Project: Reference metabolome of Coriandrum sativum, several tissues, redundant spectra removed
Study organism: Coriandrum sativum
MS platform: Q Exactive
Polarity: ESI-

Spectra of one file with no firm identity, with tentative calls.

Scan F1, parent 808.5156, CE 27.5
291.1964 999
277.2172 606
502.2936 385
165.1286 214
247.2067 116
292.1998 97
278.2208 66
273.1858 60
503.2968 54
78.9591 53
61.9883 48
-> Ion formula probably C44H75NO10P-. Estimated probability 0.51.
Peak formulas, by exact mass: 78.9591 O3P- | 165.1286 C11H17O- | 247.2067 C17H27O- | 273.1858 C18H25O2- | 277.2172 C18H29O2- | 291.1964 C18H27O3- | 502.2936 C25H45NO7P-

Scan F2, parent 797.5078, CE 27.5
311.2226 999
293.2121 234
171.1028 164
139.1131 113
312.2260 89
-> By mass alone: 171.1028 C9H15O3-, 139.1131 C9H15O-. No formula scored well. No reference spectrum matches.

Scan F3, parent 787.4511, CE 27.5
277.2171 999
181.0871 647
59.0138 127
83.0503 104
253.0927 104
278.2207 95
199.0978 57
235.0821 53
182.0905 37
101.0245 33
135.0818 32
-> By mass alone: 83.0503 C5H7O-, 59.0138 C2H3O2-. No formula scored well. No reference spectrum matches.

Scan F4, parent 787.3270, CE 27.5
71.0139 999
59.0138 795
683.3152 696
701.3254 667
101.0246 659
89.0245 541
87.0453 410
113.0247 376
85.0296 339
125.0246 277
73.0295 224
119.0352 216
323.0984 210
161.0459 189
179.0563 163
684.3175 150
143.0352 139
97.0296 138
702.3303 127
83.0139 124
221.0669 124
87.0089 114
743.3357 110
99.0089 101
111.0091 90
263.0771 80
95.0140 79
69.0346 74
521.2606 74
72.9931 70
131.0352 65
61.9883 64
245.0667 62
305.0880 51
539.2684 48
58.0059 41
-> By mass alone: 161.0459 C6H9O5-, 143.0352 C6H7O4-, 131.0352 C5H7O4-, 125.0246 C6H5O3-, 119.0352 C4H7O4-, 113.0247 C5H5O3-, 111.0091 C5H3O3-, 101.0246 C4H5O3-, 99.0089 C4H3O3-, 97.0296 C5H5O2-, 95.0140 C5H3O2-, 89.0245 C3H5O3-, 87.0453 C4H7O2-, 87.0089 C3H3O3-, 85.0296 C4H5O2-, 83.0139 C4H3O2-, 73.0295 C3H5O2-, 72.9931 C2HO3-, 71.0139 C3H3O2-, 69.0346 C4H5O-, 59.0138 C2H3O2-. No formula scored well. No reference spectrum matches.

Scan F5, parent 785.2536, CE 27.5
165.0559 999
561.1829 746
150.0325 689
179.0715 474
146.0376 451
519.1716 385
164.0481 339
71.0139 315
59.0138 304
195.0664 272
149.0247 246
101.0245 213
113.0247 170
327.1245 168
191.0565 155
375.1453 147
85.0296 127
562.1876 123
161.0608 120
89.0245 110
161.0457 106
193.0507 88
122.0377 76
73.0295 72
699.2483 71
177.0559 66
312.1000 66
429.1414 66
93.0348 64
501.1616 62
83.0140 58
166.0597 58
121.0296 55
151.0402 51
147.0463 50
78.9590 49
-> By mass alone: 113.0247 C5H5O3-, 101.0245 C4H5O3-, 93.0348 C6H5O-, 89.0245 C3H5O3-, 85.0296 C4H5O2-, 83.0140 C4H3O2-, 73.0295 C3H5O2-, 71.0139 C3H3O2-, 59.0138 C2H3O2-. No formula scored well. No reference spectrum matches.

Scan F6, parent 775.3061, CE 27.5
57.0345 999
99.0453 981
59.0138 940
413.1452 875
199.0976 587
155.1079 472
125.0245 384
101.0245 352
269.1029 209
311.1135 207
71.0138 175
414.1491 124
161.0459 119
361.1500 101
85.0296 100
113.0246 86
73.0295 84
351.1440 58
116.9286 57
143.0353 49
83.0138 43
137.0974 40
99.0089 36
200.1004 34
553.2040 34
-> By mass alone: 161.0459 C6H9O5-, 155.1079 C9H15O2-, 125.0245 C6H5O3-, 113.0246 C5H5O3-, 101.0245 C4H5O3-, 99.0453 C5H7O2-, 85.0296 C4H5O2-, 73.0295 C3H5O2-, 71.0138 C3H3O2-, 59.0138 C2H3O2-, 57.0345 C3H5O-. No formula scored well. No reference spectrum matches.

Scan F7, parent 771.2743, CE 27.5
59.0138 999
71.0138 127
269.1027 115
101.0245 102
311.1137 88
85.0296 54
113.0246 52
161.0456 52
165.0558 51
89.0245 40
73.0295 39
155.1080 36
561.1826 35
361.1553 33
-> Likely formula C34H46O17 ([M+HCOO]-, ion C35H47O19-). Estimated probability 0.74.
Peak formulas, by exact mass: 59.0138 C2H3O2- | 71.0138 C3H3O2- | 85.0296 C4H5O2- | 89.0245 C3H5O3- | 101.0245 C4H5O3- | 113.0246 C5H5O3- | 161.0456 C6H9O5- | 165.0558 C9H9O3- | 269.1027 C13H17O6- | 311.1137 C15H19O7-

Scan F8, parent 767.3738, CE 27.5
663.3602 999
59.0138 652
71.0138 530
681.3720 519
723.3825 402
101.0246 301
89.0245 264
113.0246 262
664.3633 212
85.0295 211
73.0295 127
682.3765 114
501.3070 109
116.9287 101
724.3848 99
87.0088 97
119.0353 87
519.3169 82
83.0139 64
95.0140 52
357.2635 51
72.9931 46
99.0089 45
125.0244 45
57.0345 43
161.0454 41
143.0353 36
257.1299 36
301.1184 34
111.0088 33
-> Ion formula probably C35H59O18-. Estimated probability 0.63.
Peak formulas, by exact mass: 57.0345 C3H5O- | 59.0138 C2H3O2- | 71.0138 C3H3O2- | 72.9931 C2HO3- | 73.0295 C3H5O2- | 83.0139 C4H3O2- | 85.0295 C4H5O2- | 87.0088 C3H3O3- | 89.0245 C3H5O3- | 95.0140 C5H3O2- | 99.0089 C4H3O3- | 101.0246 C4H5O3- | 113.0246 C5H5O3- | 119.0353 C4H7O4- | 125.0244 C6H5O3- | 161.0454 C6H9O5- | 501.3070 C26H45O9- | 519.3169 C26H47O10- | 663.3602 C32H55O14- | 681.3720 C32H57O15- loss of C3H2O3 | 723.3825 C34H59O16- loss of CO2

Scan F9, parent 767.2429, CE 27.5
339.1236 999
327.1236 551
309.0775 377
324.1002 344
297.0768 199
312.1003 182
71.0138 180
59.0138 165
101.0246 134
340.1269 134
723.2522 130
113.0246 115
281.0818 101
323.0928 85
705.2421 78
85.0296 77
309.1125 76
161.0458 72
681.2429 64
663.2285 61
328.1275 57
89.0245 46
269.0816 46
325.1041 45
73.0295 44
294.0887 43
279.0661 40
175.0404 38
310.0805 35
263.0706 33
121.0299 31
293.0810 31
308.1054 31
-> By mass alone: 113.0246 C5H5O3-, 101.0246 C4H5O3-, 85.0296 C4H5O2-, 71.0138 C3H3O2-, 59.0138 C2H3O2-. No formula scored well. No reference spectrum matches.

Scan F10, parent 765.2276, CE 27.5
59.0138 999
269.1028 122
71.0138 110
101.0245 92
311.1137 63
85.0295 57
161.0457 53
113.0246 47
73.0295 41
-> By mass alone: 101.0245 C4H5O3-, 85.0295 C4H5O2-, 71.0138 C3H3O2-, 59.0138 C2H3O2-. No formula scored well. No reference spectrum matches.

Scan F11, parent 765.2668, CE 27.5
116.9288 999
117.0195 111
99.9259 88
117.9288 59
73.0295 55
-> By mass alone: 117.0195 C4H5O4-, 73.0295 C3H5O2-. No formula scored well. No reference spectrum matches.

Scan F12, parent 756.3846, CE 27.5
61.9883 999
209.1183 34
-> Candidate ion formulas, none certain: C43H54N3O9-, score 0.08. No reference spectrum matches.

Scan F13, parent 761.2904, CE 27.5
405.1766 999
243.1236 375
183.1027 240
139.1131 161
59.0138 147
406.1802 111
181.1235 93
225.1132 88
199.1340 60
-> By mass alone: 139.1131 C9H15O-, 59.0138 C2H3O2-. No formula scored well. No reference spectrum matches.

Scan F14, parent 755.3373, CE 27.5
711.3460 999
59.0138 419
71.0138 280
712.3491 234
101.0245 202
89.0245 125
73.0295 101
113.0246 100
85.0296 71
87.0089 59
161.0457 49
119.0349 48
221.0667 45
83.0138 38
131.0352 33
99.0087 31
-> By mass alone: 113.0246 C5H5O3-, 101.0245 C4H5O3-, 89.0245 C3H5O3-, 87.0089 C3H3O3-, 85.0296 C4H5O2-, 73.0295 C3H5O2-, 71.0138 C3H3O2-, 59.0138 C2H3O2-. No formula scored well. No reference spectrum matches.

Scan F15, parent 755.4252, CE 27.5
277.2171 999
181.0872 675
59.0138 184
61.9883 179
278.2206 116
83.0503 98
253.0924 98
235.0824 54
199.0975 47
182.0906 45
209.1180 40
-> By mass alone: 83.0503 C5H7O-, 59.0138 C2H3O2-. No formula scored well. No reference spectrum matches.

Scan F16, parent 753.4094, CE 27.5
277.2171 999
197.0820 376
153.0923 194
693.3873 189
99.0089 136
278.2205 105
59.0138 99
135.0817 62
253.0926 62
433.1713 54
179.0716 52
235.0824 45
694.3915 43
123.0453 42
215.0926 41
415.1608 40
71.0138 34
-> By mass alone: 135.0817 C9H11O-, 99.0089 C4H3O3-, 59.0138 C2H3O2-. No formula scored well. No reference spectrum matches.
